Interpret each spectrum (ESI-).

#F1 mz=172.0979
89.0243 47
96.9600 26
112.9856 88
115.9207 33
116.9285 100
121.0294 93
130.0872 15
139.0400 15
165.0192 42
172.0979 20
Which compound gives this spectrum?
Tentative composition C8H14NO3-. Much of the strong signal is not assigned to this ion.

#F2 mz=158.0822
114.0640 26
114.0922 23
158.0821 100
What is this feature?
Ion formula C7H12NO3-; adduct and structure open. This scan alone may not settle the call.

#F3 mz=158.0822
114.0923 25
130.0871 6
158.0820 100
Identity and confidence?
Likely formula C7H13NO3 ([M-H]-, ion C7H12NO3-). Likely class: Carboxylic acids and derivatives. Confidence 0.99.
Annotated peaks: m/z 158.0820 precursor | m/z 130.0871 C6H12NO2- loss of CO | m/z 114.0923 C6H12NO- loss of CO2
Possible structures for C7H13NO3 [M-H]- (probability): 19% 2-formamido-4-methylpentanoic acid, CC(C)CC(NC=O)C(=O)O | 10% 2-formamido-3-methylpentanoic acid, CCC(C)C(NC=O)C(=O)O | 9% 3-amino-5-methyl-2-oxohexanoic acid, CC(C)CC(N)C(=O)C(=O)O | 5% 2-[formyl(methyl)amino]pentanoic acid, CCCC(C(=O)O)N(C)C=O | 57% other

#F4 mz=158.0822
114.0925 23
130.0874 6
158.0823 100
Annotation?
Likely formula C7H13NO3 ([M-H]-, ion C7H12NO3-). Likely class: Carboxylic acids and derivatives. Confidence 0.99.
Annotated peaks: m/z 158.0823 precursor | m/z 130.0874 C6H12NO2- loss of CO | m/z 114.0925 C6H12NO- loss of CO2
Possible structures for C7H13NO3 [M-H]- (probability): 19% 2-formamido-4-methylpentanoic acid, CC(C)CC(NC=O)C(=O)O | 10% 2-formamido-3-methylpentanoic acid, CCC(C)C(NC=O)C(=O)O | 9% 3-amino-5-methyl-2-oxohexanoic acid, CC(C)CC(N)C(=O)C(=O)O | 5% 2-[formyl(methyl)amino]pentanoic acid, CCCC(C(=O)O)N(C)C=O | 57% other

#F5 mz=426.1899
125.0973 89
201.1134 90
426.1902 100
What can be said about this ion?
Tentatively the lipid LPC 9:1;O2 (C17H34NO9P, [M-H]-). Confidence 0.60.
Annotated peaks: m/z 426.1902 precursor | m/z 201.1134 C10H17O4- | m/z 125.0973 C8H13O-

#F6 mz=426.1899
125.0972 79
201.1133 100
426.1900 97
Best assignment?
Tentatively the lipid LPC 9:1;O2 (C17H34NO9P, [M-H]-). Confidence 0.60.
Annotated peaks: m/z 426.1900 precursor | m/z 201.1133 C10H17O4- | m/z 125.0972 C8H13O-

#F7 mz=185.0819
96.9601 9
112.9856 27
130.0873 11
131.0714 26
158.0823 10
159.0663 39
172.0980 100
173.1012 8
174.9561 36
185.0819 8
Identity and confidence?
Tentative composition C9H13O4-. Much of the strong signal is not assigned to this ion.

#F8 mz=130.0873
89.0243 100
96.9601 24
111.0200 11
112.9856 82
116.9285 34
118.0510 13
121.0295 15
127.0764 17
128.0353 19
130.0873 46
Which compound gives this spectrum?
Tentative composition C6H12NO2-. Much of the strong signal is not assigned to this ion.
